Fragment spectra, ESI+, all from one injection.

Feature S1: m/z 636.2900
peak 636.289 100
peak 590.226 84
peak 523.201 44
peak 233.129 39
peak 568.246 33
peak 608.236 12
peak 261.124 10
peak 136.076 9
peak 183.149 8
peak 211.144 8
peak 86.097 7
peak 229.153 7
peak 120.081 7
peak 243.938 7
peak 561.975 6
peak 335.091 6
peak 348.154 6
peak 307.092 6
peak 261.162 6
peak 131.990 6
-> Low-mass fragments fit 136.076 C8H10NO+, 120.081 C8H10N+, 86.097 C5H12N+. RT = 2.8 min

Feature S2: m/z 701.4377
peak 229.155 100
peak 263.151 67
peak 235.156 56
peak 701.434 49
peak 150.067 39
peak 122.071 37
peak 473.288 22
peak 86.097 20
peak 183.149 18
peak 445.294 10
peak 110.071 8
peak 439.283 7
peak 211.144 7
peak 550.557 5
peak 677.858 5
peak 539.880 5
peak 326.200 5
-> Best ion formula, uncertain: C35H57N8O7+. Confidence 0.73. RT = 3.1 min.
Peaks: 701.434: C35H57N8O7+ (precursor); 473.288: C24H37N6O4+; 263.151: C13H19N4O2+; 235.156: C12H19N4O+; 229.155: C11H21N2O3+; 211.144: C11H19N2O2+; 183.149: C10H19N2O+; 150.067: C7H8N3O+; 122.071: C6H8N3+; 110.071: C5H8N3+; 86.097: C5H12N+

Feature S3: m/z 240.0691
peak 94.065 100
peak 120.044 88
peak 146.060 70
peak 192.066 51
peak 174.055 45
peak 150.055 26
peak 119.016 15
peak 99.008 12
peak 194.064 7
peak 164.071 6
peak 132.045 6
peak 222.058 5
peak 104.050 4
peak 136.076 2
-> [M+H]+ of C11H13NO3S; best candidate, uncertain: Thiobutacin, CSC(CC(=O)c1ccccc1N)C(=O)O. Confidence 0.68. RT = 3.5 min.
Ranked candidates for C11H13NO3S [M+H]+: Thiobutacin, CSC(CC(=O)c1ccccc1N)C(=O)O, p=0.68; 4-anilino-2-methylsulfanyl-4-oxobutanoic acid, CSC(CC(=O)Nc1ccccc1)C(=O)O, p=0.06; not listed, p=0.26
Peaks: 222.058: C11H12NO2S+ (H2O lost); 194.064: C10H12NOS+ (CH2O2 lost); 192.066: C10H10NO3+ (CH4S lost); 174.055: C10H8NO2+ (CH6OS lost); 164.071: C9H10NO2+ (C2H4OS lost); 150.055: C8H8NO2+ (C3H6OS lost); 146.060: C9H8NO+ (C2H6O2S lost); 132.045: C8H6NO+; 120.044: C7H6NO+; 119.016: C4H7O2S+; 104.050: C7H6N+; 99.008: C4H3O3+; 94.065: C6H8N+

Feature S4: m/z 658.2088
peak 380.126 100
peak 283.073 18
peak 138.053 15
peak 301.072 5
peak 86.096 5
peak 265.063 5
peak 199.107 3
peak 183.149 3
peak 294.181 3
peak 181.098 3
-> Formula candidates: C27H36N3O16+, score 0.08. Low-mass fragments fit 86.096 C5H12N+. RT = 2.0 min

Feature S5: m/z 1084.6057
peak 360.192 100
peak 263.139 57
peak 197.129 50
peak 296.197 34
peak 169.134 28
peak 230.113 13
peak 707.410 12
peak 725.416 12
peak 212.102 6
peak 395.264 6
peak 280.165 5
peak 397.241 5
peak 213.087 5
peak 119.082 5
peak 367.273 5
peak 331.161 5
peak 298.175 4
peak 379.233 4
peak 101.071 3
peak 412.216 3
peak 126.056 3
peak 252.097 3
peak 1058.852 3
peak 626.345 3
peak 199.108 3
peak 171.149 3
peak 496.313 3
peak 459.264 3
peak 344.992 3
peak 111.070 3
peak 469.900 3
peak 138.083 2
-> [M+H]+ of C52H81N11O14; a weak lead is CC(C)C(NC(=O)C(NC(=O)C1CCCN1C(=O)C(NC(=O)C(CCC(N)=O)NC(=O)C(N)C(C)O)C(C)O)C(C)C)C(=O)NC(C(=O)N1CCCC1C(=O)N1CCCC1C(=O)NC(Cc1ccccc1)C(=O)O)C(C)C or something close to it. Confidence 0.51. RT = 3.0 min.
Ranked candidates for C52H81N11O14 [M+H]+: CC(C)C(NC(=O)C(NC(=O)C1CCCN1C(=O)C(NC(=O)C(CCC(N)=O)NC(=O)C(N)C(C)O)C(C)O)C(C)C)C(=O)NC(C(=O)N1CCCC1C(=O)N1CCCC1C(=O)NC(Cc1ccccc1)C(=O)O)C(C)C, p=0.35; not listed, p=0.65
Peaks: 296.197: C15H26N3O3+; 280.165: C14H22N3O3+; 263.139: C14H19N2O3+; 230.113: C9H16N3O4+; 213.087: C9H13N2O4+; 212.102: C9H14N3O3+; 197.129: C10H17N2O2+; 169.134: C9H17N2O+; 119.082: C4H11N2O2+

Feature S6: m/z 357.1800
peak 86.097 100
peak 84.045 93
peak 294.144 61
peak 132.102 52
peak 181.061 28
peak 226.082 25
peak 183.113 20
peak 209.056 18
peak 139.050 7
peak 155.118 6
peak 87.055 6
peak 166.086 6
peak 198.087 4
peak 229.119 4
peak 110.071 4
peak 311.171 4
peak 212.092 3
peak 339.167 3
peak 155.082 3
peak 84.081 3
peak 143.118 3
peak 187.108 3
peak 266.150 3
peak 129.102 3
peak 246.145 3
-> Low-mass fragments fit 155.118 C8H15N2O+, 139.050 C6H7N2O2+, 132.102 C6H14NO2+, 87.055 C3H7N2O+, 86.097 C5H12N+, 84.045 C4H6NO+. RT = 1.8 min

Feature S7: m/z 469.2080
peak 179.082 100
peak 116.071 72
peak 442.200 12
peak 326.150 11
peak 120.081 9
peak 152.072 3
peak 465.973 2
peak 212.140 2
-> Likely formula C24H28N4O6 ([M+H]+, ion C24H29N4O6+). Confidence 0.71. RT = 3.4 min.
Peaks: 326.150: C18H20N3O3+; 179.082: C9H11N2O2+; 120.081: C8H10N+; 116.071: C5H10NO2+

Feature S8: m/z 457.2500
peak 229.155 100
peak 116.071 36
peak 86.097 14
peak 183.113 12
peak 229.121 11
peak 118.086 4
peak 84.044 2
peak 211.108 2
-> Formula candidates: C17H37N4O10+, score 0.42. Low-mass fragments fit 116.071 C5H10NO2+, 86.097 C5H12N+. RT = 1.0 min

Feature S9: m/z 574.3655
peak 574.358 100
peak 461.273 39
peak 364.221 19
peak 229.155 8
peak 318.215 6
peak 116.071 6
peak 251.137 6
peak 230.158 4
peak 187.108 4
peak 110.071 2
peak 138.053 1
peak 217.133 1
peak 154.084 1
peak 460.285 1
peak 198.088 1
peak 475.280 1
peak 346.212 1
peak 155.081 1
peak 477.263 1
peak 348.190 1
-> Low-mass fragments fit 116.071 C5H10NO2+, 110.071 C5H8N3+. RT = 3.1 min

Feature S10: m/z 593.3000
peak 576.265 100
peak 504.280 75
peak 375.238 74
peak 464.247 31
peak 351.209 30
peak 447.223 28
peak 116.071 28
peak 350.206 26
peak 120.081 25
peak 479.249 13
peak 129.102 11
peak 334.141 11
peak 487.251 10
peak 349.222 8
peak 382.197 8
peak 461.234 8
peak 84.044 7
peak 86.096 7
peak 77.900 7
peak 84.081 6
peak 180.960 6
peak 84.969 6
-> Low-mass fragments fit 129.102 C6H13N2O+, 120.081 C8H10N+, 116.071 C5H10NO2+, 86.096 C5H12N+, 84.081 C5H10N+, 84.044 C4H6NO+. RT = 1.8 min

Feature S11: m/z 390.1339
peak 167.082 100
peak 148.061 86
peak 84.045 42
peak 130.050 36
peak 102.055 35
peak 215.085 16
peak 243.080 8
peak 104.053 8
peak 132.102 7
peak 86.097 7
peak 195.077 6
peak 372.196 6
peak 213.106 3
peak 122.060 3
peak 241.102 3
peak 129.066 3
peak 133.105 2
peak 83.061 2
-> The ion is C15H24N3O7S+. Likely class: Polypeptides. Confidence 0.99. RT = 1.1 min.
Ranked candidates: Glu-Met-Glu, CSCCC(NC(=O)C(N)CCC(=O)O)C(=O)NC(CCC(=O)O)C(=O)O as [M+H-H2O]+, p=0.24; CSCCC(NC(=O)C1CCC(=O)N1)C(=O)NC(CCC(=O)O)C(=O)O as [M+H]+ (in silico), p=0.13; not listed, p=0.63
Peaks: 243.080: C10H15N2O3S+; 215.085: C9H15N2O2S+; 195.077: C9H11N2O3+; 167.082: C8H11N2O2+; 148.061: C5H10NO4+; 132.102: C6H14NO2+; 130.050: C5H8NO3+; 104.053: C4H10NS+; 102.055: C4H8NO2+; 86.097: C5H12N+; 84.045: C4H6NO+

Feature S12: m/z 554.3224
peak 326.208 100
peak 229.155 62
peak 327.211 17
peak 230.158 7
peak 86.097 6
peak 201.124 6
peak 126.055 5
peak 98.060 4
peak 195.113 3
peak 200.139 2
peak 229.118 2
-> Formula candidates: C31H44N3O6+, score 0.37. Low-mass fragments fit 126.055 C6H8NO2+, 86.097 C5H12N+. RT = 2.6 min

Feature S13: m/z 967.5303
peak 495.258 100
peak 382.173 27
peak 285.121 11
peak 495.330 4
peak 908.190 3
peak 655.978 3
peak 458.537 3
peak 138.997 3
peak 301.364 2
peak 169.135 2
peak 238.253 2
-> Best ion formula, uncertain: C50H72N8NaO10+. Another ion of the same compound would help confirm this. Confidence 0.83. RT = 2.8 min

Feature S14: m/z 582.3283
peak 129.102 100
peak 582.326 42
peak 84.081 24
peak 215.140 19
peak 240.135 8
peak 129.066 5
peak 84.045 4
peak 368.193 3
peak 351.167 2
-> Formula candidates: C31H44N5O6+, score 0.28. Low-mass fragments fit 129.102 C6H13N2O+, 129.066 C5H9N2O2+, 84.081 C5H10N+. RT = 0.8 min

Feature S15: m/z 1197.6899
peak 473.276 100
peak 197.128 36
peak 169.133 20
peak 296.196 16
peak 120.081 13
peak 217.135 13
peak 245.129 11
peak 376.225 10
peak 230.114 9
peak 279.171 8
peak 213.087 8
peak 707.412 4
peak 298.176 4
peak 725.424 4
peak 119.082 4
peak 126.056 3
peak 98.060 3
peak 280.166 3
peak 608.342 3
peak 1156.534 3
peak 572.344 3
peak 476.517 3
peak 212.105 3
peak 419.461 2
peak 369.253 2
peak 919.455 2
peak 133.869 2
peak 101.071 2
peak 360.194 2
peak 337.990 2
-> Low-mass fragments fit 169.133 C9H17N2O+, 120.081 C8H10N+. RT = 3.4 min

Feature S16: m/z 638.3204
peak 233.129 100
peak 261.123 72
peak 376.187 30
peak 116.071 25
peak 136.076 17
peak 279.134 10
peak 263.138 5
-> Low-mass fragments fit 136.076 C8H10NO+, 116.071 C5H10NO2+. RT = 1.5 min

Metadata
Listed for the study as a whole: Pseudomonas, Bacillus
Acquired on: Q Exactive
Sample: strain: 3610; medium: LB; time: 96 hours
Study: Pseud Bac timecourse
